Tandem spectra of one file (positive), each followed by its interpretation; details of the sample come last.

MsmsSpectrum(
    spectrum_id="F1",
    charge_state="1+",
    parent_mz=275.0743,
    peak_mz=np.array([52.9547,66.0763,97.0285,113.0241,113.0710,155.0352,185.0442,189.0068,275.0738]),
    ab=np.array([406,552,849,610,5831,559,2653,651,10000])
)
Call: Fragments with one fitting formula: 113.0710 C5H9N2O+, 97.0285 C5H5O2+. RT 0.4 min.

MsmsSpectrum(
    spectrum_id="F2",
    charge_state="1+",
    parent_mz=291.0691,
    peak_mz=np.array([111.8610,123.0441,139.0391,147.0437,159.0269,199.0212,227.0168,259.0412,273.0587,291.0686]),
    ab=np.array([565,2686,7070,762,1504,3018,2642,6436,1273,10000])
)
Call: Precursor loses H2O to 273.0587, C5H8O4 to 159.0269. Fragments with one fitting formula: 139.0391 C7H7O3+, 123.0441 C7H7O2+. RT 0.4 min.

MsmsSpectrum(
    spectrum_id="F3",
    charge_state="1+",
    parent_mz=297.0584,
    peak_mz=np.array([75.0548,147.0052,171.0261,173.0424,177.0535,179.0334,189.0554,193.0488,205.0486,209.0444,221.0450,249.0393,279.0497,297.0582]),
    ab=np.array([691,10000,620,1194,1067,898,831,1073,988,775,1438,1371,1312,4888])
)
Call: Tentative formulas, best first: C11H14NaO8+ (51% of fragment height). Fragments with one fitting formula: 75.0548 C2H7N2O+. RT 0.5 min.

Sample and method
Source: Mus musculus
Acquired on: Q Exactive
Setting: chronic disruption of rhythms
Method: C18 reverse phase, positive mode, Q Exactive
Time: day -1
Strain: C57BL/6N
Treatment: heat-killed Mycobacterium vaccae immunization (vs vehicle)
Material: feces
Latitude and longitude as deposited: 40.10 N, 107.25 W
Social defeat: SD
Title: ONR Primary - Stool
Tags: GNPS, stool, sleep, metabolomics
